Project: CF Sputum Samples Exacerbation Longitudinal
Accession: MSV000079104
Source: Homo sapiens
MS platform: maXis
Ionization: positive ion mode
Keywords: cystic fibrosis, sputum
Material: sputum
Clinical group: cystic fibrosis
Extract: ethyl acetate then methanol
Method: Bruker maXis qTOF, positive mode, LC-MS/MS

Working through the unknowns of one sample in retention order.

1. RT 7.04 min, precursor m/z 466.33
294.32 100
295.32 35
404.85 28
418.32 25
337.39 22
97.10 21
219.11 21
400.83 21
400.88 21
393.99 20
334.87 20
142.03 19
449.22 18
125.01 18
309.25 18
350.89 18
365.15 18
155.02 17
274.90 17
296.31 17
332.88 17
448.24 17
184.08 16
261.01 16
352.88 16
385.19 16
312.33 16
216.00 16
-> Tentative composition C23H49NO6P+. A better scan would help confirm this.

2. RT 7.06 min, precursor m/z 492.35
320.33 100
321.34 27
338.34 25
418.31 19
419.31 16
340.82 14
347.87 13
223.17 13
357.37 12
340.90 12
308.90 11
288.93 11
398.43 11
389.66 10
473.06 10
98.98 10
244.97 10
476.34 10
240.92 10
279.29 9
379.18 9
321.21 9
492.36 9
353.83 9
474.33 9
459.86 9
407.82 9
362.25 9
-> Ion formula C25H51NO6P+; adduct and structure open. A better scan would help confirm this.

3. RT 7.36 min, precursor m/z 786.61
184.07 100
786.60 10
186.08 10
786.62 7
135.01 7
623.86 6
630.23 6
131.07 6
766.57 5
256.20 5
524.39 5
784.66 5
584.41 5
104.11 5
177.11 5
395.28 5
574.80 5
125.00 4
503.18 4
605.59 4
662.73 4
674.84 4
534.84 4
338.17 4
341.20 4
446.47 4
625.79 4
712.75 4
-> Tentative composition C44H85NO8P+. (p = 0.56)

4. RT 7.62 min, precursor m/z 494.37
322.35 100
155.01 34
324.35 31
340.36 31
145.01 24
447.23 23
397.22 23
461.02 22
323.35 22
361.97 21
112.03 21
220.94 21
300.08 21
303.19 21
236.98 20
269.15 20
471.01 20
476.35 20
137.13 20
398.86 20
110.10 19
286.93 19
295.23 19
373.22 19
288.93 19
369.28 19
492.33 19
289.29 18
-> Ion formula C25H53NO6P+; adduct and structure open. A better scan would help confirm this.

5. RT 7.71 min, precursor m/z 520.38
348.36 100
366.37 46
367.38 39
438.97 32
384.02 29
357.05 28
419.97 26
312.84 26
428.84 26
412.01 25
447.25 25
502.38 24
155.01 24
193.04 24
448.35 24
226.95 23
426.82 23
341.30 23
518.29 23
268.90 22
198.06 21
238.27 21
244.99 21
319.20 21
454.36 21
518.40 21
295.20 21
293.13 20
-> Tentative composition C27H55NO6P+. A better scan would help confirm this.

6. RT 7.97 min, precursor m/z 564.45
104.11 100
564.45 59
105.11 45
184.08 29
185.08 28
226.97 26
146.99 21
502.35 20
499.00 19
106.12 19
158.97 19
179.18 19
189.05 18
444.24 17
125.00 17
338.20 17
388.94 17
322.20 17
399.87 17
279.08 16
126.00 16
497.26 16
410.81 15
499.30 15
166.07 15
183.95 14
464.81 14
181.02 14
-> Tentative composition C30H63NO6P+. A better scan would help confirm this.

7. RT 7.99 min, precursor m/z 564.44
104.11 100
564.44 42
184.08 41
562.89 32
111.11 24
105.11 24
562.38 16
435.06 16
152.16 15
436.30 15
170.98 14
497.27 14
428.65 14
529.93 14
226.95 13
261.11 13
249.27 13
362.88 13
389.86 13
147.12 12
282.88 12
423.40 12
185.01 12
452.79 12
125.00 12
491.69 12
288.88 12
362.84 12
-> Tentative composition C30H63NO6P+. A better scan would help confirm this.

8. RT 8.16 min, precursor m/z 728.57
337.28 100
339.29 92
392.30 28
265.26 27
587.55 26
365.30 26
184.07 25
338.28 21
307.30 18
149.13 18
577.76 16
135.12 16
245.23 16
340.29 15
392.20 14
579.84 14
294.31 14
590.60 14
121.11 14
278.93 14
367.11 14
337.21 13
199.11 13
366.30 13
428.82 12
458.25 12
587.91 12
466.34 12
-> Tentative composition C41H79NO7P+. A better scan would help confirm this.

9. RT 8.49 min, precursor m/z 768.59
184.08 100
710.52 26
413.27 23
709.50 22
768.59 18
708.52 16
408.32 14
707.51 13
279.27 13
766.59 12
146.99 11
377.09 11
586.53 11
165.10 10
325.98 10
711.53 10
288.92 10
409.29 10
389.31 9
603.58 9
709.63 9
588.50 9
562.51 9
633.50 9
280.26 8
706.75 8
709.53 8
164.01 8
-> A weak lead: PC O-36:4, C44H83NO7P, [M]+. (p = 0.58)

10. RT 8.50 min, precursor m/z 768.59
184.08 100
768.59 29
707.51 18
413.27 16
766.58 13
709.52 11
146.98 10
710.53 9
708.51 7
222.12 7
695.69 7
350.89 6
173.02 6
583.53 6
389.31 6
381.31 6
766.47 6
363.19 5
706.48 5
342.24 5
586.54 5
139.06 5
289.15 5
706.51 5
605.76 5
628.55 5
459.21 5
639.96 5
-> A weak lead: PC O-36:4, C44H83NO7P, [M]+. (p = 0.60)

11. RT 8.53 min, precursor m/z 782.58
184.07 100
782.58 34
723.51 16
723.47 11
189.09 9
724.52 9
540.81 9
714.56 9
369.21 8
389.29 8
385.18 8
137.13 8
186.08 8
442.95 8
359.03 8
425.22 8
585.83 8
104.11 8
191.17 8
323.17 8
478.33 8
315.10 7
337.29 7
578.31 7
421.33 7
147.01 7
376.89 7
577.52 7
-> Likely formula C44H80NO8P ([M+H]+, ion C44H81NO8P+). A better scan would help confirm this. (p = 0.73)

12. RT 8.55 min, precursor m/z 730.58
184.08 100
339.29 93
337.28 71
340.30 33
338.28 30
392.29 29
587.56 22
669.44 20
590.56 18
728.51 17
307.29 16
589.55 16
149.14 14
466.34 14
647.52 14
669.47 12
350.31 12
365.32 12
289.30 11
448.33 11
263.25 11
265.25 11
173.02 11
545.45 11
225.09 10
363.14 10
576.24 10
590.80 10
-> Tentative composition C41H81NO7P+.

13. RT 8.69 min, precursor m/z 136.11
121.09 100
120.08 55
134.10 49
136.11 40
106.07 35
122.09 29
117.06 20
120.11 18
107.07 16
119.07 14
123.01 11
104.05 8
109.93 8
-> Ion formula C9H14N+; adduct and structure open. A better scan would help confirm this.

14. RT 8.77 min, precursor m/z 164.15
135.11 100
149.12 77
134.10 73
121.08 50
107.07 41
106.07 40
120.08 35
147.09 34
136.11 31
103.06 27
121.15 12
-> Tentative composition C11H18N+. A better scan would help confirm this.

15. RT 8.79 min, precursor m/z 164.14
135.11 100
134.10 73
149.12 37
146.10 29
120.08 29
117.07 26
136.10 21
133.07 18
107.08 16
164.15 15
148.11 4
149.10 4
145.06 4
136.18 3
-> Ion formula C11H18N+; adduct and structure open. A better scan would help confirm this.

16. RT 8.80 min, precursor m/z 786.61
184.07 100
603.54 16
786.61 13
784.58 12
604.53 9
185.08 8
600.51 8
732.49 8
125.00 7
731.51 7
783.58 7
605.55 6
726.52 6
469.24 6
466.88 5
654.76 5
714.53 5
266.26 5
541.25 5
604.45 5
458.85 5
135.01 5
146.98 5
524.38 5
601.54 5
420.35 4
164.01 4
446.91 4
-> Tentative composition C44H85NO8P+. Class: Glycerophospholipids. (p = 0.58)

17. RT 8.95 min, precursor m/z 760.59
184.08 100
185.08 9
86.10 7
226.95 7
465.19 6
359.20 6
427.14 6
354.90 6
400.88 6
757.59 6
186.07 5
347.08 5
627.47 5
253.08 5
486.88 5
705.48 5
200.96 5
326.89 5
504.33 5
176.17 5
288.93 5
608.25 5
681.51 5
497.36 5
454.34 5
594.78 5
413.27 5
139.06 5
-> Ion formula C42H83NO8P+; adduct and structure open. A better scan would help confirm this.

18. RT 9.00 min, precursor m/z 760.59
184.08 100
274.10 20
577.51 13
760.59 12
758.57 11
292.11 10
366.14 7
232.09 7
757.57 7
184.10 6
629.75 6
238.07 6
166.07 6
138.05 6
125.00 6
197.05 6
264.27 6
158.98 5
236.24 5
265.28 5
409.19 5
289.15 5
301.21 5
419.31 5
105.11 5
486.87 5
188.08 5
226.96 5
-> Tentative composition C42H83NO8P+.

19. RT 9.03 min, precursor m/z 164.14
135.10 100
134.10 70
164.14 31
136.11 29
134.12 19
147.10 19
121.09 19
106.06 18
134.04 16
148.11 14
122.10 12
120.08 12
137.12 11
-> Likely formula C11H17N ([M+H]+, ion C11H18N+).
